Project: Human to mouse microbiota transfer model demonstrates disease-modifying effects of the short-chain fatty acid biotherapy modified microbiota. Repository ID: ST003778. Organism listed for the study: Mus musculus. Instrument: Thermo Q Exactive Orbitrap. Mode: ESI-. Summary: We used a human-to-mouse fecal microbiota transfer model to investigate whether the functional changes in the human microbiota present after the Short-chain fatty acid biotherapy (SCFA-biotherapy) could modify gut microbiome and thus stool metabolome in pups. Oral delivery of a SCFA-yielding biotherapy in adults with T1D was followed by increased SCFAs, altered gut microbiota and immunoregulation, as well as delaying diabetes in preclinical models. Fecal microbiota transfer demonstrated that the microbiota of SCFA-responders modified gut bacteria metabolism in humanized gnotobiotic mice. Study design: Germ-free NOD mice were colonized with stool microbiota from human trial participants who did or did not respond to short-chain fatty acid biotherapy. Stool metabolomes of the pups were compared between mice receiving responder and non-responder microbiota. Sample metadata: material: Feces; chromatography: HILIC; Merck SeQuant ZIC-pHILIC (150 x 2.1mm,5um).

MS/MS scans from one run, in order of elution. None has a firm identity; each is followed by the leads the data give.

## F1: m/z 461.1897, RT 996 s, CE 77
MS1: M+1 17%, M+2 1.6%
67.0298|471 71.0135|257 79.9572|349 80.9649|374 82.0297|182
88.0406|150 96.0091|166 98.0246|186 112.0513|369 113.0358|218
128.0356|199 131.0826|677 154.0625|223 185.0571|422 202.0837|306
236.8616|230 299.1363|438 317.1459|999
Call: Tentative formulas, best first: C19H25N8O6- 0.23. Losses from the precursor: C6H10O5 to 299.1363. By mass alone: 131.0826 C5H11N2O2-, 128.0356 C5H6NO3-, 113.0358 C4H5N2O2-, 112.0513 C4H6N3O-, 98.0246 C4H4NO2-, 96.0091 C4H2NO2-, 88.0406 C3H6NO2-, 82.0297 C4H4NO-, 71.0135 C3H3O2-, 67.0298 C3H3N2-.

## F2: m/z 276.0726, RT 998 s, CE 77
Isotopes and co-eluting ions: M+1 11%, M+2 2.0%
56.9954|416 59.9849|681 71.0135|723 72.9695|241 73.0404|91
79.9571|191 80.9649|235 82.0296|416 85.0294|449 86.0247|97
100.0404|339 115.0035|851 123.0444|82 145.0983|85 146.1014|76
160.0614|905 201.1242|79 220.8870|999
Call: Losses from the precursor: C6H8O6 to 100.0404. By mass alone: 160.0614 C6H10NO4-, 115.0035 C4H3O4-, 100.0404 C4H6NO2-, 86.0247 C3H4NO2-, 85.0294 C4H5O2-, 82.0296 C4H4NO-, 73.0404 C2H5N2O-, 71.0135 C3H3O2-.

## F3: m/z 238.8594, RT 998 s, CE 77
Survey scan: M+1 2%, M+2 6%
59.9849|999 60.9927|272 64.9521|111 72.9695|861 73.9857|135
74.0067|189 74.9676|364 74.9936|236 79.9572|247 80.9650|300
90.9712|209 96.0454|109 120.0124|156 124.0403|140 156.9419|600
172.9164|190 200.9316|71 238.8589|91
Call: Likely inorganic or metal-containing ion. (p = 0.80)

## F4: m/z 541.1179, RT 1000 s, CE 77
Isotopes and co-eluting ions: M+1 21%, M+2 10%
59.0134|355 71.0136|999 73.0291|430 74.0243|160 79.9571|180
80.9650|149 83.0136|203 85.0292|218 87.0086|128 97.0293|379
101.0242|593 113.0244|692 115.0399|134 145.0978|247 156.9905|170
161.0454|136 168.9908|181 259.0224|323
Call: By mass alone: 161.0454 C6H9O5-, 145.0978 C6H13N2O2-, 115.0399 C5H7O3-, 113.0244 C5H5O3-, 101.0242 C4H5O3-, 97.0293 C5H5O2-, 87.0086 C3H3O3-, 85.0292 C4H5O2-, 83.0136 C4H3O2-, 74.0243 C2H4NO2-, 73.0291 C3H5O2-, 71.0136 C3H3O2-, 59.0134 C2H3O2-. Commonly read as 113.0244 (hexuronic acid or hexose fragment), 74.0243 (glycinate), though other structures fit.

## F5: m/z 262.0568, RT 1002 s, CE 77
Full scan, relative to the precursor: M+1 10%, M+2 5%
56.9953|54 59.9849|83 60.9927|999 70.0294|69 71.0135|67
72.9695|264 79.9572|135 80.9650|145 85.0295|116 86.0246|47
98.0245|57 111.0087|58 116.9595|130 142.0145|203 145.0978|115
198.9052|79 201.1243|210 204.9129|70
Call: Tentative formulas, best first: C9H12NO8- 0.68. The first would be C9H13NO8 as [M-H]-. If C9H12NO8-: main product ions: 142.0145 C5H4NO4-, 111.0087 C5H3O3-, 98.0245 C4H4NO2-, 86.0246 C3H4NO2-, 85.0295 C4H5O2-, 71.0135 C3H3O2-, 70.0294 C3H4NO-, 60.9927 CHO3-.

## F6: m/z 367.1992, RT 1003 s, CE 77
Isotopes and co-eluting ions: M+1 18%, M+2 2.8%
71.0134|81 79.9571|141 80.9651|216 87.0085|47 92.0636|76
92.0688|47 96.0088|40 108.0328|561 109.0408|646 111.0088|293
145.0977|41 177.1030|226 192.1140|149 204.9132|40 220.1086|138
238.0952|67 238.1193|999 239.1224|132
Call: Tentative formulas, best first: C17H27N4O5- 0.13. By mass alone: 111.0088 C5H3O3-, 109.0408 C5H5N2O-, 71.0134 C3H3O2-.

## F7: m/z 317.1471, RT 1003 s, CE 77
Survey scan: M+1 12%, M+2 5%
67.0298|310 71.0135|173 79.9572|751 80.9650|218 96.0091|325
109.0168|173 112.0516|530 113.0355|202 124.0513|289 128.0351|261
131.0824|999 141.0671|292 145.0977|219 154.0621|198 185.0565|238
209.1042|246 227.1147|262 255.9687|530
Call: By mass alone: 154.0621 C6H8N3O2-, 145.0977 C6H13N2O2-, 141.0671 C6H9N2O2-, 131.0824 C5H11N2O2-, 128.0351 C5H6NO3-, 124.0513 C5H6N3O-, 113.0355 C4H5N2O2-, 112.0516 C4H6N3O-, 96.0091 C4H2NO2-, 71.0135 C3H3O2-, 67.0298 C3H3N2-.

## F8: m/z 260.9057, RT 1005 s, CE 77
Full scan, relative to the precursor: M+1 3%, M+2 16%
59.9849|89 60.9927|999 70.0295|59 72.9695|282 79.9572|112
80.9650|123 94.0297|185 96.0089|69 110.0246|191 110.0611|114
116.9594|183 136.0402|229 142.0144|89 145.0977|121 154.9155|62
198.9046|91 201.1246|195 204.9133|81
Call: Unknown.
